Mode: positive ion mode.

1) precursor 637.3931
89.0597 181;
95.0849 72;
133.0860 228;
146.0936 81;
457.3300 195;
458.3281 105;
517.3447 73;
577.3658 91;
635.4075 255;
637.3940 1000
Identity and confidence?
Neutral losses: C6H12O6 to 457.3300. By mass alone: 89.0597 C4H9O2+. Possible markers: 89.0597 (polyethylene glycol unit). No confident formula. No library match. Observed at 5.8 min.

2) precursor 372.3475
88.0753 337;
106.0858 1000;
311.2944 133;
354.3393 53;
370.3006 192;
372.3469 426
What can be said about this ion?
Likely N,N-bis(2-hydroxyethyl)octadecanamide, CCCCCCCCCCCCCCCCCC(=O)N(CCO)CCO or a close isomer (C22H45NO3, [M+H]+). Likely class: Fatty Acyls. Estimated probability 0.77. Observed at 5.8 min.
Peak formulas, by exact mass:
  m/z 372.3469 precursor
  m/z 354.3393 C22H44NO2+
  m/z 311.2944 C20H39O2+
  m/z 106.0858 C4H12NO2+
  m/z 88.0753 C4H10NO+
Structure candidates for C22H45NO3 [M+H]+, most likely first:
  77% N,N-bis(2-hydroxyethyl)octadecanamide, CCCCCCCCCCCCCCCCCC(=O)N(CCO)CCO
  23% other

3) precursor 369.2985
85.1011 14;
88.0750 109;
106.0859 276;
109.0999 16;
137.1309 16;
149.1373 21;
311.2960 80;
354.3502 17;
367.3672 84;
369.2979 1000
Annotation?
By mass alone: 106.0859 C4H12NO2+, 88.0750 C4H10NO+, 85.1011 C6H13+. No confident formula. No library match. Observed at 5.8 min.

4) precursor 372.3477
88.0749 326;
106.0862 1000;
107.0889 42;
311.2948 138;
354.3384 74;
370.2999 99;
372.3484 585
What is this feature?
Likely N,N-bis(2-hydroxyethyl)octadecanamide, CCCCCCCCCCCCCCCCCC(=O)N(CCO)CCO or a close isomer (C22H45NO3, [M+H]+). Likely class: Fatty Acyls. Estimated probability 0.77. Observed at 5.9 min.
Peak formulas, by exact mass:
  m/z 372.3484 precursor
  m/z 354.3384 C22H44NO2+
  m/z 311.2948 C20H39O2+
  m/z 106.0862 C4H12NO2+
  m/z 88.0749 C4H10NO+
Structure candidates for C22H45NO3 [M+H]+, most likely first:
  77% N,N-bis(2-hydroxyethyl)octadecanamide, CCCCCCCCCCCCCCCCCC(=O)N(CCO)CCO
  23% other

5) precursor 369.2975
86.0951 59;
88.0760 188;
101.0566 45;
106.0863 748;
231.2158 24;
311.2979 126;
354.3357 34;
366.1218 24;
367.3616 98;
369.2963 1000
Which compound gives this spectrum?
By mass alone: 106.0863 C4H12NO2+, 88.0760 C4H10NO+. No confident formula. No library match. Observed at 5.9 min.

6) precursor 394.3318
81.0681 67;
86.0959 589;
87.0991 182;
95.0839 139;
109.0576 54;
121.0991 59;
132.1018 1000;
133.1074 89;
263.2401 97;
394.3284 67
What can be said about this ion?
A weak lead: FA 18:2 amide of leucine, C24H43NO3, [M+H]+. A better scan would help confirm this. Estimated probability 0.61. Observed at 5.9 min.
Peak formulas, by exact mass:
  m/z 394.3284 precursor
  m/z 132.1018 C6H14NO2+
  m/z 86.0959 C5H12N+

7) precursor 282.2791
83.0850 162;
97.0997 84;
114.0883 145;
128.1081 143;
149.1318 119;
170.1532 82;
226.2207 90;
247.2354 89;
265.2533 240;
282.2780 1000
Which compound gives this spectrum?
Ion formula C18H36NO+; adduct and structure open. Observed at 5.9 min.

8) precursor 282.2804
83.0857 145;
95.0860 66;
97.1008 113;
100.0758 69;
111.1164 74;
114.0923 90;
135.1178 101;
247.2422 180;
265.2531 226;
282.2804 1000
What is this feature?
A weak lead: FA 18:1 amide, C18H35NO, [M+H]+. Estimated probability 0.53. Observed at 6.0 min.
Peak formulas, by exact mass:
  m/z 282.2804 precursor
  m/z 265.2531 C18H33O+
  m/z 247.2422 C18H31+
  m/z 135.1178 C10H15+
  m/z 114.0923 C6H12NO+
  m/z 111.1164 C8H15+
  m/z 100.0758 C5H10NO+
  m/z 97.1008 C7H13+
  m/z 95.0860 C7H11+
  m/z 83.0857 C6H11+

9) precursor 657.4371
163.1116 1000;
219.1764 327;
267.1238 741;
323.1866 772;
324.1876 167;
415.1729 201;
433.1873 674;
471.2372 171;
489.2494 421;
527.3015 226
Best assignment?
[M+H]+ of C39H60O8; a weak lead is CC(C)(C)c1cc(CCC(=O)OCC(CO)(CO)COC(=O)CCc2cc(C(C)(C)C)c(O)c(C(C)(C)C)c2)cc(C(C)(C)C)c1O or something close to it. Likely class: Benzene and substituted derivatives. Estimated probability 0.52. Observed at 6.0 min.
Peak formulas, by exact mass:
  m/z 527.3015 C31H43O7+
  m/z 489.2494 C27H37O8+
  m/z 471.2372 C27H35O7+
  m/z 433.1873 C23H29O8+
  m/z 415.1729 C23H27O7+
  m/z 323.1866 C18H27O5+
  m/z 267.1238 C14H19O5+
  m/z 163.1116 C11H15O+
Structure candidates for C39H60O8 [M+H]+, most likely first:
  35% CC(C)(C)c1cc(CCC(=O)OCC(CO)(CO)COC(=O)CCc2cc(C(C)(C)C)c(O)c(C(C)(C)C)c2)cc(C(C)(C)C)c1O
  4% CC(C)(C)c1cc(CCC(=O)OCC(C)(COC(=O)CCc2cc(C(C)(C)C)c(O)c(C(C)(C)C)c2)C(O)O)cc(C(C)(C)C)c1O
  61% other

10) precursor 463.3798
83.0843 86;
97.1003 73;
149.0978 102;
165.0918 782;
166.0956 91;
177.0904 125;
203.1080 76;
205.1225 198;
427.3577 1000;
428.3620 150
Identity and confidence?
[M+H]+ of C29H50O4; a weak lead is Cc1c(C)c2c(c(C)c1O)CCC(C)(CCCC(C)CCCC(C)(O)CCCC(C)(C)O)O2 or something close to it. Likely class: Prenol lipids. Estimated probability 0.51. Observed at 6.0 min.
Peak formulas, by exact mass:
  m/z 427.3577 C29H47O2+
  m/z 205.1225 C13H17O2+
  m/z 203.1080 C13H15O2+
  m/z 177.0904 C11H13O2+
  m/z 165.0918 C10H13O2+
  m/z 97.1003 C7H13+
Structure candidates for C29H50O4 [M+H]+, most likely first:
  37% Cc1c(C)c2c(c(C)c1O)CCC(C)(CCCC(C)CCCC(C)(O)CCCC(C)(C)O)O2
  10% CC1=C(C)C(=O)C(CCC(C)(O)CCCC(C)CCCC(C)CCCC(C)(C)O)=C(C)C1=O
  9% Cc1c(C)c2c(c(C)c1O)CCC(C)(CCCC(C)CC(O)CC(C)CCCC(C)(C)O)O2
  4% Cc1c(C)c2c(c(C)c1O)CC(O)C(C)(CCCC(C)CCCC(C)CCCC(C)CO)O2 (in silico)
  40% other

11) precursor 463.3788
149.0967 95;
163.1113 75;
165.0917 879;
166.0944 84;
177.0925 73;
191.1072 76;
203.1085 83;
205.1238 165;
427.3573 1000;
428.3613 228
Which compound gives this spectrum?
[M+H]+ of C29H50O4; a weak lead is Cc1c(C)c2c(c(C)c1O)CCC(C)(CCCC(C)CCCC(C)(O)CCCC(C)(C)O)O2 or something close to it. Likely class: Prenol lipids. Estimated probability 0.51. Observed at 6.0 min.
Peak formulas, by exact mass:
  m/z 427.3573 C29H47O2+
  m/z 205.1238 C13H17O2+
  m/z 203.1085 C13H15O2+
  m/z 191.1072 C12H15O2+
  m/z 177.0925 C11H13O2+
  m/z 165.0917 C10H13O2+
  m/z 163.1113 C11H15O+
  m/z 149.0967 C10H13O+
Structure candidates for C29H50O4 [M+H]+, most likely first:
  37% Cc1c(C)c2c(c(C)c1O)CCC(C)(CCCC(C)CCCC(C)(O)CCCC(C)(C)O)O2
  10% CC1=C(C)C(=O)C(CCC(C)(O)CCCC(C)CCCC(C)CCCC(C)(C)O)=C(C)C1=O
  9% Cc1c(C)c2c(c(C)c1O)CCC(C)(CCCC(C)CC(O)CC(C)CCCC(C)(C)O)O2
  4% Cc1c(C)c2c(c(C)c1O)CC(O)C(C)(CCCC(C)CCCC(C)CCCC(C)CO)O2 (in silico)
  40% other

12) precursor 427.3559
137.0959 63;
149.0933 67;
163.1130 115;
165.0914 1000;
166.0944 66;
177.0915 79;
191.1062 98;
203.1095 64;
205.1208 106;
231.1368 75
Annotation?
[M+H]+ of C29H46O2; best candidate, uncertain: CC(C)=CCCC(C)=CCCC(C)CCCC1(C)CCc2c(C)c(O)c(C)c(C)c2O1. Likely class: Prenol lipids. Estimated probability 0.53. Observed at 6.0 min.
Peak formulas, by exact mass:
  m/z 231.1368 C15H19O2+
  m/z 205.1208 C13H17O2+
  m/z 191.1062 C12H15O2+
  m/z 177.0915 C11H13O2+
  m/z 165.0914 C10H13O2+
  m/z 163.1130 C11H15O+
  m/z 137.0959 C9H13O+
Structure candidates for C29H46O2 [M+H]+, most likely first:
  53% CC(C)=CCCC(C)=CCCC(C)CCCC1(C)CCc2c(C)c(O)c(C)c(C)c2O1
  47% other

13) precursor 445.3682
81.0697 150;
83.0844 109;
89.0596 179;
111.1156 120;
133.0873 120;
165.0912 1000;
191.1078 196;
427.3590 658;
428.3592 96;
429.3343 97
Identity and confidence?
Likely formula C29H48O3 ([M+H]+, ion C29H49O3+). Estimated probability 0.82. Observed at 6.0 min.
Peak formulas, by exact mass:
  m/z 429.3343 C28H45O3+
  m/z 427.3590 C29H47O2+
  m/z 191.1078 C12H15O2+
  m/z 165.0912 C10H13O2+
  m/z 83.0844 C6H11+
  m/z 81.0697 C6H9+
Structure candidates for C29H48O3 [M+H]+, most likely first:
  5% Cc1c(C)c2c(c(C)c1O)CCC(C)(C(=O)CCC(C)CCCC(C)CCCC(C)C)O2 (in silico)
  4% Cc1c(C)c2c(c(C)c1O)CC(=O)C(C)(CCCC(C)CCCC(C)CCCC(C)C)O2
  4% Cc1c(C)c2c(c(C)c1O)CCC(C)(CCCC(C)CCCC(C)CCCC(C)C=O)O2 (in silico)
  3% Cc1c(C)c2c(c(C=O)c1O)CCC(C)(CCCC(C)CCCC(C)CCCC(C)C)O2
  84% other

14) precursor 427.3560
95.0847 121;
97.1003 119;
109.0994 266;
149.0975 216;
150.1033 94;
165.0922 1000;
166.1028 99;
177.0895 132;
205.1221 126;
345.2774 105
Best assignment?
Ion formula probably C29H47O2+. Estimated probability 0.56. Observed at 6.0 min.
Peak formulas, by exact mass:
  m/z 345.2774 C23H37O2+
  m/z 205.1221 C13H17O2+
  m/z 165.0922 C10H13O2+
  m/z 149.0975 C10H13O+
  m/z 97.1003 C7H13+
  m/z 95.0847 C7H11+
Structure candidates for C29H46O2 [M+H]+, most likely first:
  39% CC(C)=CCCC(C)=CCCC(C)CCCC1(C)CCc2c(C)c(O)c(C)c(C)c2O1
  61% other

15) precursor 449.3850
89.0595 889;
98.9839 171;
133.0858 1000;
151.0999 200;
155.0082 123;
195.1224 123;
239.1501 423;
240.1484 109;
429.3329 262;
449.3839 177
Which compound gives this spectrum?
Likely formula C25H52O6 ([M+H]+, ion C25H53O6+). Likely class: Organooxygen compounds. Estimated probability 0.82. Observed at 6.0 min.
Peak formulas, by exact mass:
  m/z 449.3839 precursor
  m/z 239.1501 C10H23O6+
  m/z 195.1224 C8H19O5+
Structure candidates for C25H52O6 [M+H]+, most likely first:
  39% CCCCCCCCCCCCCCCOCCOCCOCCOCCOCCO
  61% other

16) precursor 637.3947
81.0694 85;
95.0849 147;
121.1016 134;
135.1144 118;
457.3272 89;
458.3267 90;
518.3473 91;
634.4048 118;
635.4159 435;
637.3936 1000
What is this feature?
Ion formula probably C35H57O10+. Observed at 6.0 min.

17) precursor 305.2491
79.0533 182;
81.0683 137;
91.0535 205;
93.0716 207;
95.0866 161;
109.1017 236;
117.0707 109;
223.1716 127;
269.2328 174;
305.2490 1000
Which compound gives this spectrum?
Ion formula C20H33O2+; adduct and structure open. A better scan would help confirm this. Observed at 6.0 min.

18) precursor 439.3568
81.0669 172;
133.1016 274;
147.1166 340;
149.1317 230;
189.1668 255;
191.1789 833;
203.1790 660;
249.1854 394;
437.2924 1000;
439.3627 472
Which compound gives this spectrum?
Ion formula C30H47O2+; adduct and structure open. Likely class: Prenol lipids. Estimated probability 0.99. Observed at 6.0 min.
Peak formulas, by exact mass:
  m/z 439.3627 precursor
  m/z 249.1854 C16H25O2+
  m/z 203.1790 C15H23+
  m/z 191.1789 C14H23+
  m/z 149.1317 C11H17+
  m/z 147.1166 C11H15+
  m/z 133.1016 C10H13+

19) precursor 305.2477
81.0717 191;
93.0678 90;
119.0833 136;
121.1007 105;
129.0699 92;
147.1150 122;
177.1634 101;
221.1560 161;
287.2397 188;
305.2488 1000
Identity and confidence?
Ion formula C20H33O2+; adduct and structure open. Observed at 6.0 min.

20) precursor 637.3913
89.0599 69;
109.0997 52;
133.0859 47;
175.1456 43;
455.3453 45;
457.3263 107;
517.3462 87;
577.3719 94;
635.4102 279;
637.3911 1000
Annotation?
Ion formula probably C33H58NaO10+. This spectrum alone may not be enough to confirm it. Estimated probability 0.59. Observed at 6.0 min.
Peak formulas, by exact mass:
  m/z 637.3911 precursor
  m/z 577.3719 C31H54NaO8+
  m/z 457.3263 C27H46NaO4+
  m/z 133.0859 C6H13O3+
  m/z 89.0599 C4H9O2+

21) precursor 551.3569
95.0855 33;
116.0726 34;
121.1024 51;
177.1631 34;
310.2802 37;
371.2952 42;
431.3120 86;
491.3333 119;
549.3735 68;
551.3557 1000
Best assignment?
Ion formula probably C31H51O8+. Observed at 6.0 min.

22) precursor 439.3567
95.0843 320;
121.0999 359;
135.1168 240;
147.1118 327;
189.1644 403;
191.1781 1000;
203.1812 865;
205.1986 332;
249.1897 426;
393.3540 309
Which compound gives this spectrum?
Ion formula C30H47O2+; adduct and structure open. Likely class: Prenol lipids. A better scan would help confirm this. Estimated probability 0.97. Observed at 6.0 min.
Peak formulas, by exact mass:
  m/z 393.3540 C29H45+
  m/z 203.1812 C15H23+
  m/z 191.1781 C14H23+
  m/z 189.1644 C14H21+
  m/z 135.1168 C10H15+

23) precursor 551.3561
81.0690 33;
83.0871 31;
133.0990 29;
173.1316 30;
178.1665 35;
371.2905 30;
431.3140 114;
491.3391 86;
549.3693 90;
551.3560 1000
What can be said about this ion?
Ion formula probably C29H52NaO8+. Observed at 6.1 min.

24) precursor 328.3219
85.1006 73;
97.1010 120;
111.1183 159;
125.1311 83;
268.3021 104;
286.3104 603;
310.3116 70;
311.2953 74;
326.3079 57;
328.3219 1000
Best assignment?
Likely formula C20H41NO2 ([M+H]+, ion C20H42NO2+). Estimated probability 0.80. Observed at 6.1 min.
Peak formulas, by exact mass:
  m/z 328.3219 precursor
  m/z 311.2953 C20H39O2+
  m/z 310.3116 C20H40NO+
  m/z 286.3104 C18H40NO+
  m/z 268.3021 C18H38N+
  m/z 97.1010 C7H13+
  m/z 85.1006 C6H13+

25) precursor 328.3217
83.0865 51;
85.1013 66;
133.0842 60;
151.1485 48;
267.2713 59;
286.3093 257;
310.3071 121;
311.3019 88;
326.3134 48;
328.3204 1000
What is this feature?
Ion formula C20H42NO2+; adduct and structure open. Observed at 6.1 min.

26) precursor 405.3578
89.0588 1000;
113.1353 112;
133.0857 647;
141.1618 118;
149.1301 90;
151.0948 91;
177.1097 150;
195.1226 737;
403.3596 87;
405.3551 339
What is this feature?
[M+H]+ of C23H48O5; a weak lead is 2-[2-[2-(2-pentadecoxyethoxy)ethoxy]ethoxy]ethanol, CCCCCCCCCCCCCCCOCCOCCOCCOCCO or something close to it. Likely class: Organooxygen compounds. Estimated probability 0.63. Observed at 6.1 min.
Peak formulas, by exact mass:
  m/z 405.3551 precursor
  m/z 195.1226 C8H19O5+
Structure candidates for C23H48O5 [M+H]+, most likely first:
  63% 2-[2-[2-(2-pentadecoxyethoxy)ethoxy]ethoxy]ethanol, CCCCCCCCCCCCCCCOCCOCCOCCOCCO
  37% other

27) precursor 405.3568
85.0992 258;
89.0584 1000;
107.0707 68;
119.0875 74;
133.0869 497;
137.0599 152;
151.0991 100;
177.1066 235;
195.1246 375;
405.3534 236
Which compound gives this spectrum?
Ion formula probably C23H49O5+. A better scan would help confirm this. Observed at 6.1 min.

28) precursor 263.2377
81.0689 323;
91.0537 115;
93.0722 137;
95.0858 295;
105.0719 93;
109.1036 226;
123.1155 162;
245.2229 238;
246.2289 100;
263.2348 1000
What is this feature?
By mass alone: 95.0858 C7H11+. No confident formula. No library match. Observed at 6.1 min.

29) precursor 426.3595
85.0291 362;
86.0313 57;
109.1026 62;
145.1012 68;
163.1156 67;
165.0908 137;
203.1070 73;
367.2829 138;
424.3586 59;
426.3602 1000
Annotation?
Formula candidates: C25H48NO4+ (45% of fragment height). If right, neutral C25H47NO4, [M+H]+. If C25H48NO4+: peaks explained: 367.2829 C22H39O4+, 203.1070 C13H15O2+, 165.0908 C10H13O2+, 145.1012 C11H13+, 109.1026 C8H13+, 85.0291 C4H5O2+. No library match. Observed at 6.2 min.

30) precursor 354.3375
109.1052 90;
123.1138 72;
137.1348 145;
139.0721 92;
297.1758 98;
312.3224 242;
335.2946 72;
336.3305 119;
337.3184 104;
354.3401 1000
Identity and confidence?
Ion formula probably C22H44NO2+. Observed at 6.2 min.

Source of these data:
Sample origin: Homo sapiens
Mass spectrometer: maXis
Study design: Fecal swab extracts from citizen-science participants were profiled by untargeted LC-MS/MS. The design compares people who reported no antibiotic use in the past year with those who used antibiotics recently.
Extract: 90% ethanol
Material: feces (swab extract)
Method: RP C18 LC-MS/MS positive, maXis qTOF
Title: AMG 500 antibiotics 09222016
